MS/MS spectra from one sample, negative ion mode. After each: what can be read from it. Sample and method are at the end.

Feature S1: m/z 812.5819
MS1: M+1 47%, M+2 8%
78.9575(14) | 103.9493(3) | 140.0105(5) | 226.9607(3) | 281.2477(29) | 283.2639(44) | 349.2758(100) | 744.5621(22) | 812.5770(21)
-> Likely formula C45H84NO9P ([M-H]-, ion C45H83NO9P-). tR 783 s. CE 40.

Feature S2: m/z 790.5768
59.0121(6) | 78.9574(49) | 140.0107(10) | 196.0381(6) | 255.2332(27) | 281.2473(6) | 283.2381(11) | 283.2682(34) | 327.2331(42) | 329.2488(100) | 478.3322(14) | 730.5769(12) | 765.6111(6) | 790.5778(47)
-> Ion formula probably C46H81NO7P-. The spectrum may be mixed. tR 788 s. CE 40.
Peak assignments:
790.5778: C46H81NO7P- (precursor)
329.2488: C22H33O2-
327.2331: C22H31O2-
281.2473: C18H33O2-
255.2332: C16H31O2-
196.0381: C5H11NO5P-
140.0107: C2H7NO4P-

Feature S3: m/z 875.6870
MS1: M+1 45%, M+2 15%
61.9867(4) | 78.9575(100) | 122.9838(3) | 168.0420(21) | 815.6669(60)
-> Ion formula probably C48H96N2O9P-. Much of the strong signal is not assigned to this ion. tR 788 s. CE 40.

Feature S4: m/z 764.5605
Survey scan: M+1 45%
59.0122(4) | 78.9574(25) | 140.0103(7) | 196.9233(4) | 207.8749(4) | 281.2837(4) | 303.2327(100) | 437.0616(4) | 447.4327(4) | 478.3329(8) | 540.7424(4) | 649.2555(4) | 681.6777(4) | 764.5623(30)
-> Ion formula probably C44H79NO7P-. tR 785 s. CE 40.
Peak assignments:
764.5623: C44H79NO7P- (precursor)
303.2327: C20H31O2-
281.2837: C19H37O-

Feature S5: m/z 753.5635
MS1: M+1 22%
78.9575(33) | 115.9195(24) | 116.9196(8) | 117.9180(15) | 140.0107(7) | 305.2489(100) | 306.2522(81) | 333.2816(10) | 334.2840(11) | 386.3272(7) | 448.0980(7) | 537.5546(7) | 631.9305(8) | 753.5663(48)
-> Composition C43H79NO7P-; not identified further. The selected precursor is its M+1 isotope peak. tR 782 s. CE 40.

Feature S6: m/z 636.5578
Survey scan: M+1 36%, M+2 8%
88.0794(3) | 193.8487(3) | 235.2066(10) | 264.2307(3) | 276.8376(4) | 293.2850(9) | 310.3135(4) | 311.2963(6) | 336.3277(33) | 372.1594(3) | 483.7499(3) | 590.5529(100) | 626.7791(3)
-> Composition C39H74NO5-; not identified further. tR 789 s. CE 40.

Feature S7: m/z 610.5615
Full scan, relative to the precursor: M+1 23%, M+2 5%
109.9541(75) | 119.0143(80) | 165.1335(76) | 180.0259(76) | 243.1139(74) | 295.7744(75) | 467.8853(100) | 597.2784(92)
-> Ion formula probably C37H73N2O4-. The selected precursor is its M+1 isotope peak. tR 787 s. CE 40.

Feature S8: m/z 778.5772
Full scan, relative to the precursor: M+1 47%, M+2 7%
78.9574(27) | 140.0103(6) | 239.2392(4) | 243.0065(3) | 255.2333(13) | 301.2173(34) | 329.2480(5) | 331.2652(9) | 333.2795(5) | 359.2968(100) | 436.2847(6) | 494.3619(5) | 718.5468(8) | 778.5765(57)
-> Composition C45H81NO7P-; not identified further. tR 787 s. CE 40.

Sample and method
Source: Mus musculus
Instrument: Thermo Q Exactive Plus Orbitrap
Run details: time: 2 weeks post-surgery; material: heart; genotype: Fgf21 floxed control (wild type); treatment: transverse aortic constriction; method: negative ion mode, reversed phase C18
Study: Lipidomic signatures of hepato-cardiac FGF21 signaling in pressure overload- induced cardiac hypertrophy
